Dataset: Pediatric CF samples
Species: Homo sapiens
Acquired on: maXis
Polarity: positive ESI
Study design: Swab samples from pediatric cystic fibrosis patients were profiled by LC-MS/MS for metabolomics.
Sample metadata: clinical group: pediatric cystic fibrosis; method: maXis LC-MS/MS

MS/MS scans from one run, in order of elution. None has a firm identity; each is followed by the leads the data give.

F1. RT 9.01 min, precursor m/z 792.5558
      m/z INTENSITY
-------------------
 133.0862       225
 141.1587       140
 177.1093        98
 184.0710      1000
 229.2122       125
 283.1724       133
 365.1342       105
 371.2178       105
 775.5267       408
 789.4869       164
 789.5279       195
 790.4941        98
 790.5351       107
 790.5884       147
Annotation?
Precursor loses NH3 to 775.5267. Small ions: 133.0862 C6H13O3+. Often a marker: 133.0862 (polyethylene glycol unit); isomers are possible.

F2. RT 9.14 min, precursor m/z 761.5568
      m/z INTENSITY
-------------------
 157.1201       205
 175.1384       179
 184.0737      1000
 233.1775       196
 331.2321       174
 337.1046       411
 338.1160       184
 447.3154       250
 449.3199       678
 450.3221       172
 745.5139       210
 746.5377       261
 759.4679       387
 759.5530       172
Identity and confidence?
Tentatively the lipid SM 39:6;O3 (C44H79N2O7P, [M+H-H2O]+).

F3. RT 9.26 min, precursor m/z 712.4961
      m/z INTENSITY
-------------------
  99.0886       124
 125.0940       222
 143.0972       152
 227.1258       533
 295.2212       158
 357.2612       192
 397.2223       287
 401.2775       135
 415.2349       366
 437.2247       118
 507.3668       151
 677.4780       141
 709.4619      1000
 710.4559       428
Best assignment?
Tentative composition C39H70NO10+. This spectrum alone may not be enough to confirm it.

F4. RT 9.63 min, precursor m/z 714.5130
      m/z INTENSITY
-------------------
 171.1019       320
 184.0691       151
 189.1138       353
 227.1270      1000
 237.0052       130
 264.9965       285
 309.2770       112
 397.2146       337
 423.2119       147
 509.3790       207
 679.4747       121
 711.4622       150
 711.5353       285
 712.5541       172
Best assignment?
Precursor loses H2O + NH3 to 679.4747. Small ions: 171.1019 C9H15O3+.

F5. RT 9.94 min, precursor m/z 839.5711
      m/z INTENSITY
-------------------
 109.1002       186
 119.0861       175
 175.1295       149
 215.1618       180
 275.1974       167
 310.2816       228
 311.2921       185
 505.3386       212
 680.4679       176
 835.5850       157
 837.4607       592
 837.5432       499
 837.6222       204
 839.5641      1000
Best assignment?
Small ions: 109.1002 C8H13+.

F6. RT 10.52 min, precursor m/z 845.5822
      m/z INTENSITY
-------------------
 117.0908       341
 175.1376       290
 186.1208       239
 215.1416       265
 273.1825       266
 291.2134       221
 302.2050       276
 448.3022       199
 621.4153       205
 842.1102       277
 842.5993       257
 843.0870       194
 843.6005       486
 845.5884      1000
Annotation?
Small ions: 117.0908 C6H13O2+.

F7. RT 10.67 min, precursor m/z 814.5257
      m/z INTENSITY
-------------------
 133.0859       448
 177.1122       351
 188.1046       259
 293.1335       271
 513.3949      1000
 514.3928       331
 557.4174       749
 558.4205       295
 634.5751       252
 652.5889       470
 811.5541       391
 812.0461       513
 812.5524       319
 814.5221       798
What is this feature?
Small ions: 133.0859 C6H13O3+. Often a marker: 133.0859 (polyethylene glycol unit); isomers are possible.

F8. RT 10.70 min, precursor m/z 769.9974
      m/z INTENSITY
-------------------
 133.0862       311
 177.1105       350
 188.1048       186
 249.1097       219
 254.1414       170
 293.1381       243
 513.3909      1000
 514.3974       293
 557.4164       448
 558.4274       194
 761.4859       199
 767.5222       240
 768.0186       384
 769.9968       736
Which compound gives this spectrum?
Small ions: 133.0862 C6H13O3+. Often a marker: 133.0862 (polyethylene glycol unit); isomers are possible.

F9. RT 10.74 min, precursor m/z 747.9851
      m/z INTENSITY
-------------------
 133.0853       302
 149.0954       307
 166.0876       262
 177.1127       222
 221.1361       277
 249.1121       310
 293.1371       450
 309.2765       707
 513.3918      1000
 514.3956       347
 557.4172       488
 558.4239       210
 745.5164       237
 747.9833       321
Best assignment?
No confident match or formula.

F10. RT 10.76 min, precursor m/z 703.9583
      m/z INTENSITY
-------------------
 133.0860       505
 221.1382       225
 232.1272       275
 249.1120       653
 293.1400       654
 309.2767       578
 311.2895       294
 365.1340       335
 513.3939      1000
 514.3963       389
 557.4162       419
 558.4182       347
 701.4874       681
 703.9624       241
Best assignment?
Small ions: 133.0860 C6H13O3+. Often a marker: 133.0860 (polyethylene glycol unit); isomers are possible.

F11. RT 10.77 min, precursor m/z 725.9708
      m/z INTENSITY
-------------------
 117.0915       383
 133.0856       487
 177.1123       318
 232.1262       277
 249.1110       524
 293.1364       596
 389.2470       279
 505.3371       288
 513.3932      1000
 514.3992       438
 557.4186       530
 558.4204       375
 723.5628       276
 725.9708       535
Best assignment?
Small ions: 133.0856 C6H13O3+, 117.0915 C6H13O2+. Often a marker: 133.0856 (polyethylene glycol unit); isomers are possible.

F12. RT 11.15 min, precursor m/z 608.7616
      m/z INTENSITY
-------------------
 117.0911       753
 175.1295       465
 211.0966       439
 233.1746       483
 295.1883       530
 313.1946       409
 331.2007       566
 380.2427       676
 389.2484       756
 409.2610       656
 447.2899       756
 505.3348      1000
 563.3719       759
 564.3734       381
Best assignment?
Small ions: 117.0911 C6H13O2+.

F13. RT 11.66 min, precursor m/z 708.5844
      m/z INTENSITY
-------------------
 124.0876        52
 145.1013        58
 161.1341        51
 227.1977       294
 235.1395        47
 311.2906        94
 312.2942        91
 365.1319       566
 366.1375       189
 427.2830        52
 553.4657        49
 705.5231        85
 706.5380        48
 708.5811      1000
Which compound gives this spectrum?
Small ions: 145.1013 C11H13+.

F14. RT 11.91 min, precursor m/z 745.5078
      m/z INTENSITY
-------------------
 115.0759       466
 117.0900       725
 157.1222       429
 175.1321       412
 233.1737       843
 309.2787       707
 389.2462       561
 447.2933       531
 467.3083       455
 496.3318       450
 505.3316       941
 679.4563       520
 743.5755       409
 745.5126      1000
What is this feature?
Small ions: 157.1222 C9H17O2+.

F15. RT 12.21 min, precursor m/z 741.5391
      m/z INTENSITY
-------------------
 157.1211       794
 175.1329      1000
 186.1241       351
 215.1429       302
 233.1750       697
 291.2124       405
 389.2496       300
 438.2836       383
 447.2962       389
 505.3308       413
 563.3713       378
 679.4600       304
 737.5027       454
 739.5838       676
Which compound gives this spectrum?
Not annotated.
